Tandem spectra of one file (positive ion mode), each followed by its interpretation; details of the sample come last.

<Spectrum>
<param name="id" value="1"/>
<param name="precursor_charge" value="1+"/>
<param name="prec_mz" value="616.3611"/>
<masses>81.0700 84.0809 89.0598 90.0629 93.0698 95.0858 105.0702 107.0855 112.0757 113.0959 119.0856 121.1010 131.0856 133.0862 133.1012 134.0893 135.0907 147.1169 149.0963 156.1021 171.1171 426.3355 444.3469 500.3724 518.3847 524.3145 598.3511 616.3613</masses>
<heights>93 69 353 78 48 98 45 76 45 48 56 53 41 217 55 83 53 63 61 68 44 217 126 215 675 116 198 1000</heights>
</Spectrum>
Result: Tentative formulas, best first: C31H55NO9P+, score 0.86. If right, neutral C31H54NO9P, [M+H]+. If C31H55NO9P+: main product ions: 598.3511 C31H53NO8P+, 524.3145 C28H47NO6P+, 518.3847 C31H52NO5+, 444.3469 C28H46NO3+, 426.3355 C21H49NO5P+, 171.1171 C13H15+, 156.1021 C8H14NO2+, 149.0963 C10H13O+, 147.1169 C11H15+, 133.1012 C10H13+, 131.0856 C10H11+, 121.1010 C9H13+, 119.0856 C9H11+, 113.0959 C7H13O+, 112.0757 C6H10NO+, 107.0855 C8H11+, 105.0702 C8H9+, 95.0858 C7H11+, 93.0698 C7H9+, 84.0809 C5H10N+, 81.0700 C6H9+. Losses from the precursor: H2O to 598.3511, H3PO4 to 518.3847. Elutes at 651 s.

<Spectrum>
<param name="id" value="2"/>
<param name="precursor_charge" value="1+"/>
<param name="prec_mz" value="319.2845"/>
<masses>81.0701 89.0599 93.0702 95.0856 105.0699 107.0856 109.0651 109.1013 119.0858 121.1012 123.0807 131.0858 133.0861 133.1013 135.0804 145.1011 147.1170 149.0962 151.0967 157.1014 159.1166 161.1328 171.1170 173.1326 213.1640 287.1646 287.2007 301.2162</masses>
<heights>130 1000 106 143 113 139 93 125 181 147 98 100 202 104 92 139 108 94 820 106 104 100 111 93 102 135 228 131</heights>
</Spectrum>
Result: Ion C18H39O4+, likely [M+H]+ of C18H38O4; structure open. A better scan would help confirm this. Elutes at 633 s.
Annotated peaks: 81.0701: C6H9+; 93.0702: C7H9+; 95.0856: C7H11+; 105.0699: C8H9+; 107.0856: C8H11+; 109.0651: C7H9O+; 109.1013: C8H13+; 119.0858: C9H11+; 121.1012: C9H13+; 123.0807: C8H11O+; 133.1013: C10H13+; 147.1170: C11H15+; 151.0967: C6H15O4+; 161.1328: C12H17+
Candidates for C18H38O4 [M+H]+, with the chance of each: 0.15 Triethylene Glycol Monododecyl Ether, CCCCCCCCCCCCOCCOCCOCCO; 0.85 none of these

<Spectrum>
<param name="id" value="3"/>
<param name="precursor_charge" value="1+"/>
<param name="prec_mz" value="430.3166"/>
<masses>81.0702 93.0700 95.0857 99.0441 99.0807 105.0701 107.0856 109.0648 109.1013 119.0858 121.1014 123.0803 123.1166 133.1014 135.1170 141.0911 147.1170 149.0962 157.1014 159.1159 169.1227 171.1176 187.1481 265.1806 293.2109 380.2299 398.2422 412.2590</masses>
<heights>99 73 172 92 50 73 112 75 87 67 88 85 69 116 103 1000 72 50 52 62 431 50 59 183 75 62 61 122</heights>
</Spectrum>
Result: Ion formula probably C23H44NO6+. This ion alone may not settle the call. Elutes at 649 s.
Annotated peaks: 81.0702: C6H9+; 93.0700: C7H9+; 95.0857: C7H11+; 99.0441: C5H7O2+; 99.0807: C6H11O+; 105.0701: C8H9+; 107.0856: C8H11+; 109.0648: C7H9O+; 109.1013: C8H13+; 119.0858: C9H11+; 121.1014: C9H13+; 123.0803: C8H11O+; 123.1166: C9H15+; 133.1014: C10H13+; 135.1170: C10H15+; 141.0911: C8H13O2+; 147.1170: C11H15+; 149.0962: C10H13O+; 157.1014: C12H13+; 169.1227: C10H17O2+; 171.1176: C13H15+; 187.1481: C14H19+

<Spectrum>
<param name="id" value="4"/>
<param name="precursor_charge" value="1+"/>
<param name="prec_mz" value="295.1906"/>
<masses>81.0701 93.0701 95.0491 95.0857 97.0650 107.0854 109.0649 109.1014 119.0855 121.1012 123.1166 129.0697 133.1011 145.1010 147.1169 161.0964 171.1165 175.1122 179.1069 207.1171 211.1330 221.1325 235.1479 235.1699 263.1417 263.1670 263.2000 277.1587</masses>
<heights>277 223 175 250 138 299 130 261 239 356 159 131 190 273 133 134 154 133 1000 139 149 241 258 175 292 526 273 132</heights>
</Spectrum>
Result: Ion C17H27O4+, likely [M+H]+ of C17H26O4; structure open. Elutes at 639 s.
Annotated peaks: 81.0701: C6H9+; 93.0701: C7H9+; 95.0491: C6H7O+; 95.0857: C7H11+; 97.0650: C6H9O+; 107.0854: C8H11+; 109.0649: C7H9O+; 109.1014: C8H13+; 119.0855: C9H11+; 121.1012: C9H13+; 123.1166: C9H15+; 129.0697: C10H9+; 133.1011: C10H13+; 145.1010: C11H13+; 147.1169: C11H15+; 161.0964: C11H13O+; 175.1122: C12H15O+; 179.1069: C11H15O2+; 207.1171: C16H15+; 211.1330: C12H19O3+; 235.1699: C15H23O2+

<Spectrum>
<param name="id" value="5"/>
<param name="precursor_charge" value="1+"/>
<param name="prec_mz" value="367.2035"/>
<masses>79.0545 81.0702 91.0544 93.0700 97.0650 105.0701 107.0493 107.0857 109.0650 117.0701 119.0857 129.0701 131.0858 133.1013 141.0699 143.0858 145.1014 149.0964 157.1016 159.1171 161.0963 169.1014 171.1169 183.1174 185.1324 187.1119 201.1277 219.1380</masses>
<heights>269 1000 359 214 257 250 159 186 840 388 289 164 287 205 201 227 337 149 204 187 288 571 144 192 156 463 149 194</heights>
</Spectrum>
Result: Ion formula probably C22H32KO2+. This ion alone may not settle the call. Elutes at 644 s.
Annotated peaks: 79.0545: C6H7+; 81.0702: C6H9+; 91.0544: C7H7+; 93.0700: C7H9+; 97.0650: C6H9O+; 105.0701: C8H9+; 107.0493: C7H7O+; 107.0857: C8H11+; 109.0650: C7H9O+; 117.0701: C9H9+; 119.0857: C9H11+; 129.0701: C10H9+; 131.0858: C10H11+; 133.1013: C10H13+; 141.0699: C11H9+; 143.0858: C11H11+; 145.1014: C11H13+; 149.0964: C10H13O+; 157.1016: C12H13+; 159.1171: C12H15+; 161.0963: C11H13O+; 169.1014: C13H13+; 171.1169: C13H15+; 183.1174: C14H15+; 185.1324: C14H17+; 187.1119: C13H15O+; 201.1277: C14H17O+; 219.1380: C14H19O2+

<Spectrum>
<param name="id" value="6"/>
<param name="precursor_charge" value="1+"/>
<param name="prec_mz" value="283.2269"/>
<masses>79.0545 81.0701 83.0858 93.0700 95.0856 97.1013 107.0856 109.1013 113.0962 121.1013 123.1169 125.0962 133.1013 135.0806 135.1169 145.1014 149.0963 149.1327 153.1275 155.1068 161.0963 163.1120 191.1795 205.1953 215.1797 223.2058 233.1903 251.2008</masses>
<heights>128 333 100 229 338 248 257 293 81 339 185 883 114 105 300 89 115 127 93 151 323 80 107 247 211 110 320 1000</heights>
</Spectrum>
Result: Tentatively the lipid FA 16:2;O methyl ester (C17H30O3, [M+H]+). Elutes at 641 s.
Annotated peaks: 79.0545: C6H7+; 81.0701: C6H9+; 83.0858: C6H11+; 93.0700: C7H9+; 95.0856: C7H11+; 97.1013: C7H13+; 107.0856: C8H11+; 109.1013: C8H13+; 113.0962: C7H13O+; 121.1013: C9H13+; 123.1169: C9H15+; 125.0962: C8H13O+; 133.1013: C10H13+; 135.0806: C9H11O+; 135.1169: C10H15+; 145.1014: C11H13+; 149.0963: C10H13O+; 149.1327: C11H17+; 153.1275: C10H17O+; 155.1068: C9H15O2+; 191.1795: C14H23+; 205.1953: C15H25+; 215.1797: C16H23+; 223.2058: C15H27O+; 233.1903: C16H25O+; 251.2008: C16H27O2+

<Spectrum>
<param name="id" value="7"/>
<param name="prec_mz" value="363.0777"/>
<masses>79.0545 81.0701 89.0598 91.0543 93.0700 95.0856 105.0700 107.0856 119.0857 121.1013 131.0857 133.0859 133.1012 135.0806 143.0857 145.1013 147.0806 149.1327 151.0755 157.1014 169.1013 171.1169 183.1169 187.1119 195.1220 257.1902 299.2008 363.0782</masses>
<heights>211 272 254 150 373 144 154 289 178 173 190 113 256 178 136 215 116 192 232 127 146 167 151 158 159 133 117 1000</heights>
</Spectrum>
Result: Tentative formulas, best first: C14H20ClN2O5S+, score 0.18. Fragments with one fitting formula: 157.1014 C12H13+, 151.0755 C9H11O2+, 149.1327 C11H17+, 145.1013 C11H13+, 143.0857 C11H11+, 135.0806 C9H11O+, 133.1012 C10H13+, 133.0859 C6H13O3+, 131.0857 C10H11+, 121.1013 C9H13+, 119.0857 C9H11+, 107.0856 C8H11+, 105.0700 C8H9+, 95.0856 C7H11+, 93.0700 C7H9+, 91.0543 C7H7+, 89.0598 C4H9O2+, 81.0701 C6H9+, 79.0545 C6H7+. Often a marker: 133.0859 (polyethylene glycol unit), 91.0543 (benzyl or tropylium), 89.0598 (polyethylene glycol unit); isomers are possible. Elutes at 643 s.

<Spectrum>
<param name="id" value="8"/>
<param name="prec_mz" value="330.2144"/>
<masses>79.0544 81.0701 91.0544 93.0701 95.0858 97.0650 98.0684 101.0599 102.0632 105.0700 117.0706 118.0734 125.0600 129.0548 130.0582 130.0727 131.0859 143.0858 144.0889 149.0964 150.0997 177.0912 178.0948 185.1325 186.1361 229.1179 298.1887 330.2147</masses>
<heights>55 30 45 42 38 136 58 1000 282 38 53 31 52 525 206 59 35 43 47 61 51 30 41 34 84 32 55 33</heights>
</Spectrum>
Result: Composition C21H29O3+; not identified further. What was isolated is the M+1 isotope of that ion. Elutes at 642 s.

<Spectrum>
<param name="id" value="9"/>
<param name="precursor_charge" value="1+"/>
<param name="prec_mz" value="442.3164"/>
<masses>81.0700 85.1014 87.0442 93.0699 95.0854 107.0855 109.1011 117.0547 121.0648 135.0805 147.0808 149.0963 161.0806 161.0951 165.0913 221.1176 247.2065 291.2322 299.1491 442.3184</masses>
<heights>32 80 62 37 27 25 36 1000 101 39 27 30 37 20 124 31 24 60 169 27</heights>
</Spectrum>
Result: Tentatively CCCCCCCCCc1ccc(OCCOCCOCCOCC(=O)OC)cc1 or a related isomer (C24H40O6, [M+NH4]+). Likely class: Phenol ethers. Elutes at 653 s.
Annotated peaks: 85.1014: C6H13+; 87.0442: C4H7O2+; 117.0547: C5H9O3+; 121.0648: C8H9O+; 165.0913: C10H13O2+; 291.2322: C19H31O2+; 299.1491: C15H23O6+; 442.3184: precursor
Candidates for C24H40O6 [M+NH4]+, with the chance of each: 0.43 CCCCCCCCCc1ccc(OCCOCCOCCOCC(=O)OC)cc1; 0.04 CCCCCCC(C)(C)c1ccc(OCCOCCOCCOCC(=O)OC)cc1 (in silico); 0.53 none of these

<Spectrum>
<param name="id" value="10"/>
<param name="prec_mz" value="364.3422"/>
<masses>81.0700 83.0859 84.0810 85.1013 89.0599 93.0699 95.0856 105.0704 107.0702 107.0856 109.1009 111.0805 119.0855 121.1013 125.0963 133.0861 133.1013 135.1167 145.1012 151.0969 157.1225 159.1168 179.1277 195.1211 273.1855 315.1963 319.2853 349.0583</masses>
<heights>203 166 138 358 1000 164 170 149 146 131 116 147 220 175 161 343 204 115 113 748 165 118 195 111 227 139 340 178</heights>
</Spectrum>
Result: Ion formula probably C20H46NO4+. Elutes at 647 s.
Annotated peaks: 81.0700: C6H9+; 83.0859: C6H11+; 85.1013: C6H13+; 93.0699: C7H9+; 95.0856: C7H11+; 105.0704: C8H9+; 107.0702: C4H11O3+; 107.0856: C8H11+; 109.1009: C8H13+; 111.0805: C7H11O+; 119.0855: C9H11+; 121.1013: C9H13+; 125.0963: C8H13O+; 133.1013: C10H13+; 135.1167: C10H15+; 151.0969: C6H15O4+; 157.1225: C9H17O2+; 179.1277: C8H19O4+; 319.2853: C18H39O4+
Candidates for C20H42O4 [M+NH4]+, with the chance of each: 0.38 2-[2-(2-tetradecoxyethoxy)ethoxy]ethanol, CCCCCCCCCCCCCCOCCOCCOCCO; 0.62 none of these

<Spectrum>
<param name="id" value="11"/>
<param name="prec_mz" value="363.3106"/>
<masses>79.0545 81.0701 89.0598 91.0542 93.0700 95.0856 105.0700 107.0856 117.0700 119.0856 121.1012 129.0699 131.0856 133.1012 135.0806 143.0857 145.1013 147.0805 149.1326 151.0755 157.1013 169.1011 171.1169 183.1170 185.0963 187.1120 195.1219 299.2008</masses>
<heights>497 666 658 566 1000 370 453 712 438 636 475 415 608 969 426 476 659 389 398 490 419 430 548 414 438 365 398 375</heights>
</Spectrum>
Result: Tentatively 3,6,9,12-Tetraoxatetracosan-1-ol, CCCCCCCCCCCCOCCOCCOCCOCCO or a related isomer (C20H42O5, [M+H]+). Elutes at 643 s.
Annotated peaks: 79.0545: C6H7+; 81.0701: C6H9+; 91.0542: C7H7+; 93.0700: C7H9+; 95.0856: C7H11+; 105.0700: C8H9+; 107.0856: C8H11+; 117.0700: C9H9+; 119.0856: C9H11+; 121.1012: C9H13+; 131.0856: C10H11+; 133.1012: C10H13+; 135.0806: C9H11O+; 145.1013: C11H13+; 149.1326: C11H17+

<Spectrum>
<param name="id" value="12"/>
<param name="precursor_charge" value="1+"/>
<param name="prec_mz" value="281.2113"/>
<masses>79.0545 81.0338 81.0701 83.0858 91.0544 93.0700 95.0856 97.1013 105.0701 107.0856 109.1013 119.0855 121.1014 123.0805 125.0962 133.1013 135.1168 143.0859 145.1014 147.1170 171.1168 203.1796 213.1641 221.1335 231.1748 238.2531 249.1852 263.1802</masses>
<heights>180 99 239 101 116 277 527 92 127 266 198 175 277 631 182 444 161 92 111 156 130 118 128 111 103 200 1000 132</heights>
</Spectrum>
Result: Tentatively the lipid FA 16:3;O methyl ester (C17H28O3, [M+H]+). Elutes at 632 s.
Annotated peaks: 79.0545: C6H7+; 81.0338: C5H5O+; 81.0701: C6H9+; 83.0858: C6H11+; 91.0544: C7H7+; 93.0700: C7H9+; 95.0856: C7H11+; 97.1013: C7H13+; 105.0701: C8H9+; 107.0856: C8H11+; 109.1013: C8H13+; 119.0855: C9H11+; 121.1014: C9H13+; 123.0805: C8H11O+; 125.0962: C8H13O+; 133.1013: C10H13+; 135.1168: C10H15+; 143.0859: C11H11+; 145.1014: C11H13+; 147.1170: C11H15+; 203.1796: C15H23+; 213.1641: C16H21+; 231.1748: C16H23O+; 249.1852: C16H25O2+

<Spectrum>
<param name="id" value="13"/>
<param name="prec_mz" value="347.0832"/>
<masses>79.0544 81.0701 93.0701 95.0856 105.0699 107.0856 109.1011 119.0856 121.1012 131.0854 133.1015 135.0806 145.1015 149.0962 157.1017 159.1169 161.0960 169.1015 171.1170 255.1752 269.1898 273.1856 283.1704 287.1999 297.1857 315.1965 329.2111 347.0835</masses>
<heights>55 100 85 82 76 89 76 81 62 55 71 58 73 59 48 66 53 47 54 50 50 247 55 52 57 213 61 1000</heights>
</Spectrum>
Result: Fragments with one fitting formula: 145.1015 C11H13+, 135.0806 C9H11O+, 133.1015 C10H13+, 131.0854 C10H11+, 121.1012 C9H13+, 119.0856 C9H11+, 109.1011 C8H13+, 107.0856 C8H11+, 105.0699 C8H9+, 95.0856 C7H11+, 93.0701 C7H9+, 81.0701 C6H9+, 79.0544 C6H7+. Elutes at 639 s.

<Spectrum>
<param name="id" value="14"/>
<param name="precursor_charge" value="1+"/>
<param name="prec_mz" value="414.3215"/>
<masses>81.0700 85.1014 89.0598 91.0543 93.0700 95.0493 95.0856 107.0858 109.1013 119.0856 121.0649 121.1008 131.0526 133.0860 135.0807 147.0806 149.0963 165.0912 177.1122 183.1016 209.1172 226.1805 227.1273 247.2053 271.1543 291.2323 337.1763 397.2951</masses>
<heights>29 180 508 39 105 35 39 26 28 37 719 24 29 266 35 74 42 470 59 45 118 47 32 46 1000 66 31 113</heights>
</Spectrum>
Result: Ion C23H44NO5+, likely [M+NH4]+ of C23H40O5; structure open. Elutes at 636 s.
Annotated peaks: 85.1014: C6H13+; 93.0700: C7H9+; 121.0649: C8H9O+; 147.0806: C10H11O+; 149.0963: C10H13O+; 165.0912: C10H13O2+; 183.1016: C10H15O3+; 209.1172: C12H17O3+; 226.1805: C13H24NO2+; 271.1543: C14H23O5+; 397.2951: C23H41O5+
Candidates for C23H40O5 [M+NH4]+, with the chance of each: 0.30 CCCCCCC(C)(C)c1ccc(OCCOCCOCCOCCO)cc1; 0.70 none of these

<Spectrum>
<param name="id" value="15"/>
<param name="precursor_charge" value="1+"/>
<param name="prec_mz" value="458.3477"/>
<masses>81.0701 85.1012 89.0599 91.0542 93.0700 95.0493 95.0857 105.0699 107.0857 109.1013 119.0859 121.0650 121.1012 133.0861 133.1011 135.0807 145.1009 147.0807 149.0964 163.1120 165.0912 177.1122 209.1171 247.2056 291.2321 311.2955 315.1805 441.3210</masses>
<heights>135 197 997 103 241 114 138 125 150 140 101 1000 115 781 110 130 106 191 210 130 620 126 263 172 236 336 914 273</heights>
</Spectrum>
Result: Tentatively CCCCCCCCCc1ccc(OCCOCCOCCOCCOCCO)cc1 or a related isomer (C25H44O6, [M+NH4]+). Likely class: Benzene and substituted derivatives. Elutes at 637 s.
Annotated peaks: 81.0701: C6H9+; 85.1012: C6H13+; 91.0542: C7H7+; 93.0700: C7H9+; 95.0493: C6H7O+; 95.0857: C7H11+; 105.0699: C8H9+; 107.0857: C8H11+; 109.1013: C8H13+; 119.0859: C9H11+; 121.0650: C8H9O+; 121.1012: C9H13+; 133.1011: C10H13+; 135.0807: C9H11O+; 145.1009: C11H13+; 147.0807: C10H11O+; 149.0964: C10H13O+; 163.1120: C11H15O+; 165.0912: C10H13O2+; 209.1171: C12H17O3+; 247.2056: C17H27O+; 311.2955: C20H39O2+; 315.1805: C16H27O6+; 441.3210: C25H45O6+
Candidates for C25H44O6 [M+NH4]+, with the chance of each: 0.28 CCCCCCC(C)(C)c1ccc(OCCOCCOCCOCCOCCO)cc1; 0.14 CCCCCCCCCc1ccc(OCCOCCOCCOCCOCCO)cc1; 0.58 none of these

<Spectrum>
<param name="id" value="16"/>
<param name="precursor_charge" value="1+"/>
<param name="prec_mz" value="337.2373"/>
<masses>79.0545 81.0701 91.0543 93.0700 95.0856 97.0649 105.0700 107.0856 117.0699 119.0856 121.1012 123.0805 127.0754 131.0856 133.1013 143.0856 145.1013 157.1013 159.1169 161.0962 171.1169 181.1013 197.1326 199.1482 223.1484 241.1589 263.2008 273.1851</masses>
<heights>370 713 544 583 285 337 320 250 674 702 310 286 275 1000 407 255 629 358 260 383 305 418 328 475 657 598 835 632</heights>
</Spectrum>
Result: Ion C20H33O4+, likely [M+H]+ of C20H32O4; structure open. Elutes at 635 s.
Annotated peaks: 79.0545: C6H7+; 81.0701: C6H9+; 91.0543: C7H7+; 93.0700: C7H9+; 95.0856: C7H11+; 97.0649: C6H9O+; 105.0700: C8H9+; 107.0856: C8H11+; 117.0699: C9H9+; 119.0856: C9H11+; 121.1012: C9H13+; 123.0805: C8H11O+; 127.0754: C7H11O2+; 131.0856: C10H11+; 133.1013: C10H13+; 143.0856: C11H11+; 145.1013: C11H13+; 157.1013: C12H13+; 159.1169: C12H15+; 161.0962: C11H13O+; 171.1169: C13H15+; 181.1013: C14H13+; 223.1484: C17H19+; 241.1589: C17H21O+; 263.2008: C17H27O2+; 273.1851: C18H25O2+

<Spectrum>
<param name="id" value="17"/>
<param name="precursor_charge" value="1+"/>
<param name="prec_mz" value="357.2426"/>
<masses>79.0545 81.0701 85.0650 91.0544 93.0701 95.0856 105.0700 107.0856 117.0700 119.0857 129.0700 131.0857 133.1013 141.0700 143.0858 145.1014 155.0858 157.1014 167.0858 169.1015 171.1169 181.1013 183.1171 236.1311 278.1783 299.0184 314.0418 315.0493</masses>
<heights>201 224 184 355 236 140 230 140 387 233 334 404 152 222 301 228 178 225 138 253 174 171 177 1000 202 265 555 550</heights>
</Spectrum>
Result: Ion formula probably C23H33O3+. A better scan would help confirm this. Elutes at 645 s.
Annotated peaks: 79.0545: C6H7+; 81.0701: C6H9+; 85.0650: C5H9O+; 91.0544: C7H7+; 93.0701: C7H9+; 95.0856: C7H11+; 105.0700: C8H9+; 107.0856: C8H11+; 117.0700: C9H9+; 119.0857: C9H11+; 129.0700: C10H9+; 131.0857: C10H11+; 133.1013: C10H13+; 141.0700: C11H9+; 143.0858: C11H11+; 145.1014: C11H13+; 155.0858: C12H11+; 157.1014: C12H13+; 167.0858: C13H11+; 169.1015: C13H13+; 171.1169: C13H15+; 181.1013: C14H13+; 183.1171: C14H15+

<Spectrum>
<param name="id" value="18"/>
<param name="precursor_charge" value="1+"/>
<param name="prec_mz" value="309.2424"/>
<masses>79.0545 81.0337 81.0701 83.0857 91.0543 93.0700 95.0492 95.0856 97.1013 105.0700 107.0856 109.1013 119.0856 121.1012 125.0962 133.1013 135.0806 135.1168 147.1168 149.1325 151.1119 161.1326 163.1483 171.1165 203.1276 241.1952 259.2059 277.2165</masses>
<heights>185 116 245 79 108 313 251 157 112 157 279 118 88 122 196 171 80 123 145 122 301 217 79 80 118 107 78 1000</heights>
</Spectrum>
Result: Probably FA 18:3;O methyl ester, C19H32O3, as [M+H]+. Elutes at 652 s.
Annotated peaks: 79.0545: C6H7+; 81.0337: C5H5O+; 81.0701: C6H9+; 83.0857: C6H11+; 91.0543: C7H7+; 93.0700: C7H9+; 95.0492: C6H7O+; 95.0856: C7H11+; 97.1013: C7H13+; 105.0700: C8H9+; 107.0856: C8H11+; 109.1013: C8H13+; 119.0856: C9H11+; 121.1012: C9H13+; 125.0962: C8H13O+; 133.1013: C10H13+; 135.0806: C9H11O+; 135.1168: C10H15+; 147.1168: C11H15+; 149.1325: C11H17+; 151.1119: C10H15O+; 161.1326: C12H17+; 163.1483: C12H19+; 241.1952: C18H25+; 259.2059: C18H27O+; 277.2165: C18H29O2+

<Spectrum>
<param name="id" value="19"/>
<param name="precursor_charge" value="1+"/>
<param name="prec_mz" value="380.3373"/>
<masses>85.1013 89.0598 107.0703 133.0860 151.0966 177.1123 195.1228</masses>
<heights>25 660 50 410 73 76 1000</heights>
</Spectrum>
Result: Tentatively 3,6,9,12-Tetraoxatetracosan-1-ol, CCCCCCCCCCCCOCCOCCOCCOCCO or a related isomer (C20H42O5, [M+NH4]+). Likely class: Organooxygen compounds. Elutes at 631 s.
Annotated peaks: 107.0703: C4H11O3+; 151.0966: C6H15O4+; 195.1228: C8H19O5+
Candidates for C20H42O5 [M+NH4]+, with the chance of each: 0.69 3,6,9,12-Tetraoxatetracosan-1-ol, CCCCCCCCCCCCOCCOCCOCCOCCO; 0.09 2-[2-[2-(2-dodecan-2-yloxyethoxy)ethoxy]ethoxy]ethanol, CCCCCCCCCCC(C)OCCOCCOCCOCCO; 0.06 2-[2-[2-(2-dodecan-3-yloxyethoxy)ethoxy]ethoxy]ethanol, CCCCCCCCCC(CC)OCCOCCOCCOCCO; 0.16 none of these

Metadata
Source given for the study: Ocean Environmental Samples
Acquired on: Q Exactive
Study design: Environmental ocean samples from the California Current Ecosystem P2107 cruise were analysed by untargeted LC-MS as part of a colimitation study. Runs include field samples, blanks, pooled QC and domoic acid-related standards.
Method: Q Exactive
Dataset: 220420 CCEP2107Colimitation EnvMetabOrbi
